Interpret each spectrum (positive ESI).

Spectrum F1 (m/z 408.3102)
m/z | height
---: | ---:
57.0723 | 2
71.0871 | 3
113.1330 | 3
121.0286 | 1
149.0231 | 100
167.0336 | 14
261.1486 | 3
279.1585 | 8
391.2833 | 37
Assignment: Ion C24H42NO4+, likely [M+NH4]+ of C24H38O4; structure open. Likely class: Benzene and substituted derivatives. RT = 15.8 min.
Candidates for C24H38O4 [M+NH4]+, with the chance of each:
- Bis(2-ethylhexyl) terephthalate, CCCCC(CC)COC(=O)c1ccc(C(=O)OCC(CC)CCCC)cc1 (0.30)
- bis(2-ethylhexyl) benzene-1,3-dicarboxylate, CCCCC(CC)COC(=O)c1cccc(C(=O)OCC(CC)CCCC)c1 (0.09)
- dioctyl benzene-1,4-dicarboxylate, CCCCCCCCOC(=O)c1ccc(C(=O)OCCCCCCCC)cc1 (0.06)
- bis(6-methylheptyl) benzene-1,3-dicarboxylate, CC(C)CCCCCOC(=O)c1cccc(C(=O)OCCCCCC(C)C)c1 (0.04)
- dioctyl benzene-1,3-dicarboxylate, CCCCCCCCOC(=O)c1cccc(C(=O)OCCCCCCCC)c1 (0.04)
- something else (0.47)
Assigned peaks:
- m/z 391.2833 C24H39O4+ (loss of NH3)
- m/z 279.1585 C16H23O4+
- m/z 167.0336 C8H7O4+
- m/z 149.0231 C8H5O3+

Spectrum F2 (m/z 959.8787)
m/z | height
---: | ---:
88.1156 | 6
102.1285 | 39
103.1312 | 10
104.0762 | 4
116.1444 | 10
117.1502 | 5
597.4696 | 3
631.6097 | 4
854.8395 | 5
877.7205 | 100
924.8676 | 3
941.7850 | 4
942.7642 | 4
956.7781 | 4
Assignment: Best ion formula, uncertain: C61H116NO6+. What was isolated is the M+1 isotope of that ion. RT = 10.3 min

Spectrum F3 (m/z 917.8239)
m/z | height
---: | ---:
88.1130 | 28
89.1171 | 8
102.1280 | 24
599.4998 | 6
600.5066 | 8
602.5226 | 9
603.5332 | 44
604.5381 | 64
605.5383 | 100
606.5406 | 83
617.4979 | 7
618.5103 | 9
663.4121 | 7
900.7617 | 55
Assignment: Best ion formula, uncertain: C57H109N2O6+. This ion alone may not settle the call. RT = 10.0 min.
Assigned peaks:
- m/z 618.5103 C38H68NO5+
- m/z 605.5383 C38H71NO4+•
- m/z 599.4998 C34H67N2O6+
- m/z 102.1280 C6H16N+
- m/z 88.1130 C5H14N+

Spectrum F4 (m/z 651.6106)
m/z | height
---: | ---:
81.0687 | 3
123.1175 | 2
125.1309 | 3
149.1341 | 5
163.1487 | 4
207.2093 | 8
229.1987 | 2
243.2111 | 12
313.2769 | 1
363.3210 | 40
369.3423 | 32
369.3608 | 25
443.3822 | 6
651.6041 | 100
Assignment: By mass alone: 163.1487 C12H19+, 123.1175 C9H15+. RT = 11.0 min

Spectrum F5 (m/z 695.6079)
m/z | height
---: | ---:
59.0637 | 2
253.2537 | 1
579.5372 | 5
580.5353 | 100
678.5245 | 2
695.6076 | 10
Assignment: Ranked ion formulas (unconfirmed): C43H84O4P+, score 0.11. RT = 9.3 min

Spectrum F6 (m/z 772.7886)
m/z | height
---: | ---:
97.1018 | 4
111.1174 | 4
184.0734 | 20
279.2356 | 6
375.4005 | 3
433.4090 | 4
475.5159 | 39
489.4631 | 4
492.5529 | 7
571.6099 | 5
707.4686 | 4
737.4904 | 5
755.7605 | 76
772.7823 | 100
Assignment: By mass alone: 111.1174 C8H15+, 97.1018 C7H13+. RT = 11.8 min

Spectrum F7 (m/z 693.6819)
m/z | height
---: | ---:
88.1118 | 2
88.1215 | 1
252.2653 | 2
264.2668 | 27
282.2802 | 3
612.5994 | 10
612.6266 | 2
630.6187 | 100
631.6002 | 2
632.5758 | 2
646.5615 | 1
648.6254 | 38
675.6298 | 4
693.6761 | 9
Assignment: Likely inorganic or metal-containing ion. RT = 8.5 min

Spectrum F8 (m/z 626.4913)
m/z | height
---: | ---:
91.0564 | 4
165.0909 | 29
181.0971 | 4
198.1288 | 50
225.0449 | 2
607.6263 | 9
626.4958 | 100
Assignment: Best ion formula, uncertain: C43H64NO2+. RT = 8.7 min.
Candidates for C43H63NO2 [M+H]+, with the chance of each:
- Cc1c(C)c2c(c(CN(Cc3ccccc3)Cc3ccccc3)c1O)CCC(C)(CCCC(C)CCCC(C)CCCC(C)C)O2 (in silico) (0.20)
- something else (0.80)
Assigned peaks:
- m/z 626.4958 precursor
- m/z 198.1288 C14H16N+
- m/z 165.0909 C10H13O2+

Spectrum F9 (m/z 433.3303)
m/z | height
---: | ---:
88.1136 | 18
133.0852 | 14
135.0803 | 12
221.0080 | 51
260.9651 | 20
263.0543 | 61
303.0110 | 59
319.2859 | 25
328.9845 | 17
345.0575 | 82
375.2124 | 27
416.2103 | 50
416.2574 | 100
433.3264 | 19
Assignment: Best ion formula, uncertain: C27H45O4+. The call may need more than this one scan. Much of the strong signal is not assigned to this ion. RT = 16.6 min

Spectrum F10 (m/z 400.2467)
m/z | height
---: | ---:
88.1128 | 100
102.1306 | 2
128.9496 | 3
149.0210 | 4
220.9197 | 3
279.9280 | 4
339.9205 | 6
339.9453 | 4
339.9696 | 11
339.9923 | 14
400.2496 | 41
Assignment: Ranked ion formulas (unconfirmed): C24H34NO4+, score 0.21. By mass alone: 88.1128 C5H14N+. RT = 13.5 min

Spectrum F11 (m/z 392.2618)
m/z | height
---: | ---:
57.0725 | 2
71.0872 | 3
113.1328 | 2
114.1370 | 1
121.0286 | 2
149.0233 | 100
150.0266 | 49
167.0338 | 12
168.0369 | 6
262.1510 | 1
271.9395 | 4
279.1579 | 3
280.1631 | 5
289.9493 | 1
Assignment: Best ion formula, uncertain: C19H38NO7+. The call may need more than this one scan. RT = 15.2 min.
Assigned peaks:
- m/z 167.0338 C8H7O4+
- m/z 149.0233 C8H5O3+

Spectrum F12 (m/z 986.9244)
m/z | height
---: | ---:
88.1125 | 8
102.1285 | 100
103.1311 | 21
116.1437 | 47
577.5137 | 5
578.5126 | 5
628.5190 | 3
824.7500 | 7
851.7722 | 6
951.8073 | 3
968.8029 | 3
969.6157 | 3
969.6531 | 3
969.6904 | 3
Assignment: By mass alone: 116.1437 C7H18N+, 102.1285 C6H16N+, 88.1125 C5H14N+. RT = 10.6 min

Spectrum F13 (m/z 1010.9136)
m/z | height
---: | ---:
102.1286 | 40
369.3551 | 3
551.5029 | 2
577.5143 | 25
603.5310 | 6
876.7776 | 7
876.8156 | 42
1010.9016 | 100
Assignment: Best ion formula, uncertain: C65H120NO6+. A better scan would help confirm this. RT = 10.6 min.
Assigned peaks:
- m/z 1010.9016 precursor
- m/z 876.8156 C59H106NO3+
- m/z 603.5310 C39H71O4+

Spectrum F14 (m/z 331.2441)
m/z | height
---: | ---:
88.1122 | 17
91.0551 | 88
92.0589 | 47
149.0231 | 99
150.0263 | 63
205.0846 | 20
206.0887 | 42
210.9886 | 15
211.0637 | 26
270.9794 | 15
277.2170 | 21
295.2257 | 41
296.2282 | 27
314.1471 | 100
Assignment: By mass alone: 91.0551 C7H7+, 88.1122 C5H14N+. RT = 15.4 min

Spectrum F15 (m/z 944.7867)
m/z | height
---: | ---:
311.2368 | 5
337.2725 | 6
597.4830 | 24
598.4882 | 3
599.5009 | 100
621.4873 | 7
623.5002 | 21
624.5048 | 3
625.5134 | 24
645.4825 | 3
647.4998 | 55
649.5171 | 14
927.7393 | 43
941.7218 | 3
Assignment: Best ion formula, uncertain: C56H107NNaO8+. This ion alone may not settle the call. RT = 9.9 min.
Assigned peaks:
- m/z 625.5134 C39H70NaO4+
- m/z 599.5009 C37H68NaO4+
- m/z 597.4830 C37H66NaO4+
- m/z 311.2368 C22H31O+

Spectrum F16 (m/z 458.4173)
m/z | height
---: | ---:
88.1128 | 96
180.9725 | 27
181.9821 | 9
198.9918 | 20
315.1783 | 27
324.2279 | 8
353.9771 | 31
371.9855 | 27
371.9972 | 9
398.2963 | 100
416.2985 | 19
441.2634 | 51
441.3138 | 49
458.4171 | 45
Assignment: By mass alone: 88.1128 C5H14N+. RT = 12.9 min

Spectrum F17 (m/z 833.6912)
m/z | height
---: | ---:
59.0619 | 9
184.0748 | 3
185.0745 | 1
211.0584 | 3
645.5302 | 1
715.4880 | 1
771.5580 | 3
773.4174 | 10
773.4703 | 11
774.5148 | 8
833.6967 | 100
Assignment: Best ion formula, uncertain: C50H93N2O7+. This ion alone may not settle the call. RT = 8.6 min

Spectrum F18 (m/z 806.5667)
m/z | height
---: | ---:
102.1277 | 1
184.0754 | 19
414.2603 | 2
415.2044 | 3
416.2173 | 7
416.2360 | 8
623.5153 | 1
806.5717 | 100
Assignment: Ion C46H81NO8P+, likely [M+H]+ of C46H80NO8P; structure open. Likely class: Glycerophospholipids. RT = 8.8 min.
Assigned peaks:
- m/z 806.5717 precursor
- m/z 416.2173 C20H35NO6P+
- m/z 414.2603 C18H41NO7P+
- m/z 184.0754 C12H10NO+
- m/z 102.1277 C6H16N+

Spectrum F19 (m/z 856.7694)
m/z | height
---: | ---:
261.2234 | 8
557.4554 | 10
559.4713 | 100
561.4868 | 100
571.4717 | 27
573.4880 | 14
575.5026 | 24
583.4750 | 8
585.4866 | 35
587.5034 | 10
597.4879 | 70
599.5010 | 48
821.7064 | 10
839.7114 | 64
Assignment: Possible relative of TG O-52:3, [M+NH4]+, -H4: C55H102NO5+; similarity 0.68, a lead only. RT = 9.9 min

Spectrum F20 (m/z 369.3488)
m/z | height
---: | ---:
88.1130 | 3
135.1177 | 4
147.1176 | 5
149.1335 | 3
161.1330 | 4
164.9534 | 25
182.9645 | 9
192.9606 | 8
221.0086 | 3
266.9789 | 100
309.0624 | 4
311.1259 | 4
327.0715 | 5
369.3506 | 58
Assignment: Best ion formula, uncertain: C27H45+. The call may need more than this one scan. Much of the strong signal is not assigned to this ion. RT = 16.6 min

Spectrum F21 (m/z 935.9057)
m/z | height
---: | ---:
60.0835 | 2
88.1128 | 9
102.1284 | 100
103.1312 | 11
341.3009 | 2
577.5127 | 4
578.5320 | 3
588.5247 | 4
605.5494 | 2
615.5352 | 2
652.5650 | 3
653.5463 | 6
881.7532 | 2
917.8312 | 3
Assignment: By mass alone: 102.1284 C6H16N+, 88.1128 C5H14N+. RT = 10.6 min

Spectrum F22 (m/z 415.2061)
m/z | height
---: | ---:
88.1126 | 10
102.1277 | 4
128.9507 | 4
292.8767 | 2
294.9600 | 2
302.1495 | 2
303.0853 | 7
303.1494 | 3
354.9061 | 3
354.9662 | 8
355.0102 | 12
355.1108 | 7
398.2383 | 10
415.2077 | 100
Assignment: By mass alone: 102.1277 C6H16N+, 88.1126 C5H14N+. RT = 15.3 min

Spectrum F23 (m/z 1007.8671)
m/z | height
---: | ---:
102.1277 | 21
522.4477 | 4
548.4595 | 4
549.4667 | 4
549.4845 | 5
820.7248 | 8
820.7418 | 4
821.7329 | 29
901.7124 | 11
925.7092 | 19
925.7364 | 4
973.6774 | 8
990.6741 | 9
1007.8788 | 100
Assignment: Best ion formula, uncertain: C64H115N2O6+. This ion alone may not settle the call. RT = 10.1 min

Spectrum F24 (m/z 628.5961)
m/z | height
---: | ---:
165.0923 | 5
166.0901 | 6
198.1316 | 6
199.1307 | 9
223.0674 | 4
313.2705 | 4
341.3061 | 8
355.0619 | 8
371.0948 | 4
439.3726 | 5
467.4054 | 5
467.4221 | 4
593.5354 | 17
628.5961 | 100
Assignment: The ion is C40H79NNaO2+. This ion alone may not settle the call. RT = 8.7 min

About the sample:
Source: Homo sapiens
This injection: material: plasma; time: visit 3; clinical group: metabolic syndrome
Dataset: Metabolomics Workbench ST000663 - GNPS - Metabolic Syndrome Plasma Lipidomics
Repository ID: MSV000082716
